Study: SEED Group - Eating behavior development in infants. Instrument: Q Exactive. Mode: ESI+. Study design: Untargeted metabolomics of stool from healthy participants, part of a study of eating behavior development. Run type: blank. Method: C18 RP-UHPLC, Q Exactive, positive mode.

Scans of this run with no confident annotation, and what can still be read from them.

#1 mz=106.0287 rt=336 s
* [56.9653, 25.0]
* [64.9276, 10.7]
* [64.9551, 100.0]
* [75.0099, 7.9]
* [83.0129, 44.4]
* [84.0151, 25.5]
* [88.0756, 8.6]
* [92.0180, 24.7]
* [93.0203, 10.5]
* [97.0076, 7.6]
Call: Not annotated.

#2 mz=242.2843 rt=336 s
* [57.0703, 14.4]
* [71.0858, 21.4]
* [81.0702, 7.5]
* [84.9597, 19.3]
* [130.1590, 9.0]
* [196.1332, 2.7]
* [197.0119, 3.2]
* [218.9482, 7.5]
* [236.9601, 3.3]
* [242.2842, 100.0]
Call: The ion is C16H36N+.

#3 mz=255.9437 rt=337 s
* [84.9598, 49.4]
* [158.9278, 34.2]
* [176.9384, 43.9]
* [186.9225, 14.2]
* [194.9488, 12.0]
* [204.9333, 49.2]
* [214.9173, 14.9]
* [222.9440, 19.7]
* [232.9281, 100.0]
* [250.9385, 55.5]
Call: Reads as inorganic or metal-containing ion. Estimated probability 0.80.

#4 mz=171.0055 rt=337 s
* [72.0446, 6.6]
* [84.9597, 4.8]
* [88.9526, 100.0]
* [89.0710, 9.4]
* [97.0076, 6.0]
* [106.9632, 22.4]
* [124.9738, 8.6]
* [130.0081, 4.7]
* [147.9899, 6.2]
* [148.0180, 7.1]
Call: Unassigned.

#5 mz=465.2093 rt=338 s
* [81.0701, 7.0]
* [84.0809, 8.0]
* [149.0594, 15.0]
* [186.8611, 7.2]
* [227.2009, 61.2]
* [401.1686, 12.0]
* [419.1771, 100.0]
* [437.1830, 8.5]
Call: Small ions: 84.0809 C5H10N+, 81.0701 C6H9+.

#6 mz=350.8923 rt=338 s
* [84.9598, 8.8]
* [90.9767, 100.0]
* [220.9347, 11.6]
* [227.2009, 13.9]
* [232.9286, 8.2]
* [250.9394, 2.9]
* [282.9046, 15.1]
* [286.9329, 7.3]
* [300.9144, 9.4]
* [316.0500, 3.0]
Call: Reads as inorganic or metal-containing ion. Estimated probability 0.80.

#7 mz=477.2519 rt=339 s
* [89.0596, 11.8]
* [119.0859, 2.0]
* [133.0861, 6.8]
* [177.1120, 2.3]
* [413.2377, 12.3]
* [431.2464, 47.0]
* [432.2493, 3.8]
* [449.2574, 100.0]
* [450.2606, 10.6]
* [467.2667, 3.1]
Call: Losses from the precursor: CO to 449.2574, CH2O2 to 431.2464. Small ions: 133.0861 C6H13O3+, 89.0596 C4H9O2+. Candidate ion formulas, none certain: C23H43O6P2+ 0.30.

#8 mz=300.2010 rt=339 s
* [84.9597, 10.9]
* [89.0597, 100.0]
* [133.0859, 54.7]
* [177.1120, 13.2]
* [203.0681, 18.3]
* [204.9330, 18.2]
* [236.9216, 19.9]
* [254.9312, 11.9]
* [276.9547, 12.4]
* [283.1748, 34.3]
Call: Likely Hexaethylene glycol, OCCOCCOCCOCCOCCOCCO (C12H26O7, [M+NH4]+). Estimated probability 0.79.
Structure candidates for C12H26O7 [M+NH4]+, most likely first: Hexaethylene glycol, OCCOCCOCCOCCOCCOCCO, p=79%; other, p=21%
Peak formulas, by exact mass: 89.0597 C4H9O2+ (piece *CCOCCO); 133.0859 C6H13O3+ (piece *CCOCCOCCO); 283.1748 C12H27O7+ (NH3 lost)

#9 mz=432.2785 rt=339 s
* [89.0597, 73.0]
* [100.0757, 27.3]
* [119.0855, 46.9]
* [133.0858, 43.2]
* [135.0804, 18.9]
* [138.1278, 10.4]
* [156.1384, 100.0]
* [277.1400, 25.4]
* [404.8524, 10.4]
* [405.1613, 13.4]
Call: Ion formula probably C18H42NO10+. This scan alone may not settle the call. Estimated probability 0.77.
Peak formulas, by exact mass: 89.0597 C4H9O2+; 119.0855 C9H11+; 133.0858 C6H13O3+; 135.0804 C9H11O+; 156.1384 C9H18NO+

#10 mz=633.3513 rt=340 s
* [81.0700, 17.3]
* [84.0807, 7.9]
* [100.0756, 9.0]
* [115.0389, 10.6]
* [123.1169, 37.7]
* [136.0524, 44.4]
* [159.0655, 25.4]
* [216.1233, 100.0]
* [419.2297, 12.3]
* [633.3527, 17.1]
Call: Small ions: 159.0655 C7H11O4+, 123.1169 C9H15+, 115.0389 C5H7O3+, 100.0756 C5H10NO+, 84.0807 C5H10N+, 81.0700 C6H9+.

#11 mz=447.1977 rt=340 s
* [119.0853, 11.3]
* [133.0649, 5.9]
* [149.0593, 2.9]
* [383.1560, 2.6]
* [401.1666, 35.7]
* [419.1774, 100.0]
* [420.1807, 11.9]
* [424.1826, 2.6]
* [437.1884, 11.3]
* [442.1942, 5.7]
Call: Small ions: 119.0853 C9H11+. Candidate ion formulas, none certain: C19H31N2O10+ 0.15.

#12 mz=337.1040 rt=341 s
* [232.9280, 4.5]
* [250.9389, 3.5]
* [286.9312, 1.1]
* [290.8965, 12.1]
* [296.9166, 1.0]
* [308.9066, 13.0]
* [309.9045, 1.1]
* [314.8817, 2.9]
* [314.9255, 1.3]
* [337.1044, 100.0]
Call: The ion is C18H18NaO5+. Another ion of the same compound would help confirm this.

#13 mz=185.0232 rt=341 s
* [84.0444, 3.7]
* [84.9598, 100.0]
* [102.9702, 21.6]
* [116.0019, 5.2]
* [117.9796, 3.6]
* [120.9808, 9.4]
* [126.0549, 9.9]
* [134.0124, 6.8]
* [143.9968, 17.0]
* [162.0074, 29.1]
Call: Reads as calcium adduct ion (CaC5H9N2O3+). Estimated probability 0.93.

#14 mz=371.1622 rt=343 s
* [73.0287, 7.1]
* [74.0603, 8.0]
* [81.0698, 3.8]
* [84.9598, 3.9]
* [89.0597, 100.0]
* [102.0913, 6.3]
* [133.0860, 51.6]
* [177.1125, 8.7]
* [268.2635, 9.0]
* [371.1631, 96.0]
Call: Small ions: 133.0860 C6H13O3+, 102.0913 C5H12NO+, 89.0597 C4H9O2+, 74.0603 C3H8NO+, 73.0287 C3H5O2+.

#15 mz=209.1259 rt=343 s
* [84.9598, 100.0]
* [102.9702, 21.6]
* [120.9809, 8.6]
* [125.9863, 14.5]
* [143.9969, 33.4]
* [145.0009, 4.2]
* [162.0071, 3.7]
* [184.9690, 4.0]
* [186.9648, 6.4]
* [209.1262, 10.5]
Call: The ion is C9H18N2NaO2+. Another ion of the same compound would help confirm this. Some main peaks are unassigned, so the spectrum may be mixed.

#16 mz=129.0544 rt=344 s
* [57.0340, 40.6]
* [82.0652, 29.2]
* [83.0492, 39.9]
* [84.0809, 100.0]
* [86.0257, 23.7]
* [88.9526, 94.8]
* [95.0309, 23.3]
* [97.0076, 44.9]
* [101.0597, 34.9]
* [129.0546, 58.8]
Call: Losses from the precursor: CO to 101.0597, CH2O2 to 83.0492. Small ions: 101.0597 C5H9O2+, 83.0492 C5H7O+, 57.0340 C3H5O+.

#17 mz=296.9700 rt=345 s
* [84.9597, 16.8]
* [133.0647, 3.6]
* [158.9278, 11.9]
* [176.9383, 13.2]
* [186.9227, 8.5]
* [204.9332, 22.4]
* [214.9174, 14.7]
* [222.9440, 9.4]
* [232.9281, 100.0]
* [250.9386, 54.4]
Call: Reads as inorganic or metal-containing ion. Estimated probability 0.80.

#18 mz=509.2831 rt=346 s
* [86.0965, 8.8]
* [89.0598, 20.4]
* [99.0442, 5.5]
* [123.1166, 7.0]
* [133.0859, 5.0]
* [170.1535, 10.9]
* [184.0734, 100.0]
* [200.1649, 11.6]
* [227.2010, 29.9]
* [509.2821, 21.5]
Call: Small ions: 133.0859 C6H13O3+, 123.1166 C9H15+, 99.0442 C5H7O2+, 89.0598 C4H9O2+, 86.0965 C5H12N+. Candidate ion formulas, none certain: C24H42N2NaO8+ 0.17.

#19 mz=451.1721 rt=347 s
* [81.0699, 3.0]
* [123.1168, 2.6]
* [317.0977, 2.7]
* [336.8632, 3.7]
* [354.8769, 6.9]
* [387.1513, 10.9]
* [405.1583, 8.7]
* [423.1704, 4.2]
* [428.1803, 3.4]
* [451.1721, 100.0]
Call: Ion formula probably C24H28NaO7+. Another ion of the same compound would help confirm this.

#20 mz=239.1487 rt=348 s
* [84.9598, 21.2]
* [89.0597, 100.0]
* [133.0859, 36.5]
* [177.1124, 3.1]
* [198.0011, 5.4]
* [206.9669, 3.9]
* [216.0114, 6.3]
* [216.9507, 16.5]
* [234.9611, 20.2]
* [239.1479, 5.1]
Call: Likely pentaethylene glycol, OCCOCCOCCOCCOCCO (C10H22O6, [M+H]+). Estimated probability 0.87.
Structure candidates for C10H22O6 [M+H]+, most likely first: pentaethylene glycol, OCCOCCOCCOCCOCCO, p=87%; other, p=13%
Peak formulas, by exact mass: 89.0597 C4H9O2+ (piece *CCOCCO); 133.0859 C6H13O3+ (piece *CCOCCOCCO); 239.1479 C10H23O6+ precursor

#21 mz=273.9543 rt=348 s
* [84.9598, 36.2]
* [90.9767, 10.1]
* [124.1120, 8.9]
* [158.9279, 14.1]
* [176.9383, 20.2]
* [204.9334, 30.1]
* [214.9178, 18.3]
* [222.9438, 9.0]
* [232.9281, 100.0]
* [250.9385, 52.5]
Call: Reads as inorganic or metal-containing ion. Estimated probability 0.80.

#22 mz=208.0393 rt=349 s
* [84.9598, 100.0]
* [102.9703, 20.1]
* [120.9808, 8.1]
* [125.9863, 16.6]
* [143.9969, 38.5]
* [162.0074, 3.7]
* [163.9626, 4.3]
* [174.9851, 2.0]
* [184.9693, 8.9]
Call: Reads as calcium adduct ion (CaC7H10N3O2+). Estimated probability 0.80.

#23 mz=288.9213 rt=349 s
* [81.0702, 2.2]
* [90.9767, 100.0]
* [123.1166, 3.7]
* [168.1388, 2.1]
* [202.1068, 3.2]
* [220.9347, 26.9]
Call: Reads as inorganic or metal-containing ion. Estimated probability 0.80.

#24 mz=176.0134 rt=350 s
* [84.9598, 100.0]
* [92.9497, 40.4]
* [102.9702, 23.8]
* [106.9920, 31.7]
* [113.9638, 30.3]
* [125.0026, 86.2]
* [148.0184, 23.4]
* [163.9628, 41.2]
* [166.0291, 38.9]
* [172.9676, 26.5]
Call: Reads as calcium adduct ion (CaC6H6N3O+). Estimated probability 0.56.

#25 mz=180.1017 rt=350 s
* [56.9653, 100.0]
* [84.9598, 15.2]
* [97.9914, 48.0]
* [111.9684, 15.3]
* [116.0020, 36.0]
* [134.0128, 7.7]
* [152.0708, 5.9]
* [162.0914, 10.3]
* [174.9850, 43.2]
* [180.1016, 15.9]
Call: Ion C10H14NO2+, likely [M+H]+ of C10H13NO2; structure open. Some main peaks are unassigned, so the spectrum may be mixed.

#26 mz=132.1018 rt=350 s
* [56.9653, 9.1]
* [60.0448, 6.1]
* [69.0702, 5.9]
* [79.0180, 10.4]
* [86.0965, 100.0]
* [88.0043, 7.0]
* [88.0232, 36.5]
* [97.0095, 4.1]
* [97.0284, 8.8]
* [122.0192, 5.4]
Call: [M+H]+ of C6H13NO2; a weak lead is Leucine, CC(C)CC(N)C(=O)O or something close to it. Class: Carboxylic acids and derivatives. Estimated probability 0.50.
Structure candidates for C6H13NO2 [M+H]+, most likely first: Leucine, CC(C)CC(N)C(=O)O, p=50%; Isoleucine, CCC(C)C(N)C(=O)O, p=8%; Norleucine, CCCCC(N)C(=O)O, p=3%; other, p=39%
Peak formulas, by exact mass: 60.0448 C2H6NO+ (C4H8O lost); 69.0702 C5H9+ (CH5NO2 lost); 86.0965 C5H12N+ (CH2O2 lost)

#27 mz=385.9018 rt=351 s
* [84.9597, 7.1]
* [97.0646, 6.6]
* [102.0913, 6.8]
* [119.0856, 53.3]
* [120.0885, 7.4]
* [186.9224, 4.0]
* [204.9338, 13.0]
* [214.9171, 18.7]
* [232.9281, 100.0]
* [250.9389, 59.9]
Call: Reads as inorganic or metal-containing ion. Estimated probability 0.80.

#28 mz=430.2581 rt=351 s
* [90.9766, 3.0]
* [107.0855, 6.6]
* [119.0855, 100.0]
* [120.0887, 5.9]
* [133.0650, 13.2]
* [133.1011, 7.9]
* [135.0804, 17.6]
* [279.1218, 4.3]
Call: Candidate ion formulas, none certain: C25H36NO5+ 0.86. Under C25H36NO5+: main product ions: 279.1218 C15H19O5+, 135.0804 C9H11O+, 133.1011 C10H13+, 133.0650 C9H9O+, 119.0855 C9H11+, 107.0855 C8H11+.

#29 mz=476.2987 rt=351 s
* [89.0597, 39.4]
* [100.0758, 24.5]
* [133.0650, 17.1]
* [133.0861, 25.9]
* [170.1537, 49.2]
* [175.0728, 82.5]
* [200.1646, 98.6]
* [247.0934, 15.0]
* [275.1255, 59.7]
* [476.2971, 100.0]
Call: Ion formula probably C25H43NNaO6+. Another ion of the same compound would help confirm this. Estimated probability 0.64.
Peak formulas, by exact mass: 100.0758 C5H10NO+; 133.0650 C9H9O+; 170.1537 C10H20NO+; 175.0728 C9H12NaO2+; 200.1646 C11H22NO2+; 247.0934 C12H16NaO4+; 275.1255 C14H20NaO4+; 476.2971 C25H43NNaO6+ precursor

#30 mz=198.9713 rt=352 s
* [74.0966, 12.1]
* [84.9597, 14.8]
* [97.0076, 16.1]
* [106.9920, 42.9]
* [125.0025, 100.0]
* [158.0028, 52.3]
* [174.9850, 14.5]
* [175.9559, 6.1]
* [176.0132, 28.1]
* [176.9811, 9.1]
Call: Unassigned.

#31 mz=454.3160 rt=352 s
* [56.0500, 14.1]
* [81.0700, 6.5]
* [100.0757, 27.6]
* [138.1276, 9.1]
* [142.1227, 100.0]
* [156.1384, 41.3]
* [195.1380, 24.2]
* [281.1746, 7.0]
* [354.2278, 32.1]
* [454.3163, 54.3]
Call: Ion C25H44NO6+, likely [M+H]+ of C25H43NO6; structure open. Estimated probability 0.77.
Peak formulas, by exact mass: 56.0500 C3H6N+; 81.0700 C6H9+; 100.0757 C5H10NO+; 138.1276 C9H16N+; 142.1227 C8H16NO+; 156.1384 C9H18NO+; 195.1380 C12H19O2+; 281.1746 C16H25O4+; 354.2278 C19H32NO5+; 454.3163 C25H44NO6+ precursor

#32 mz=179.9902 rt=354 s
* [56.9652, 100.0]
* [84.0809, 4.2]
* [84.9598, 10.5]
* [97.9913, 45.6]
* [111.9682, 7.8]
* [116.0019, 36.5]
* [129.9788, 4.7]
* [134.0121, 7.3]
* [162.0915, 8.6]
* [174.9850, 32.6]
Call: Reads as calcium adduct ion (CaC5H6N3S+). Estimated probability 0.62.

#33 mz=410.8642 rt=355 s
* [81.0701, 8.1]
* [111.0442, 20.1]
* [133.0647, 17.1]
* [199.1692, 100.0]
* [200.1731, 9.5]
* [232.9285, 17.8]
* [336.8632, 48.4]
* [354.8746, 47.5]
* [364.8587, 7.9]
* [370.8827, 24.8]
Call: Reads as inorganic or metal-containing ion. Estimated probability 0.80.

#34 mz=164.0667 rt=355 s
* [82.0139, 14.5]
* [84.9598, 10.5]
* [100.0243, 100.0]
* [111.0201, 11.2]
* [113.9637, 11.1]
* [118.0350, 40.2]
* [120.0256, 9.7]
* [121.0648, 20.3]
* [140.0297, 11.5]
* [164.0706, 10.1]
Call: No annotation.
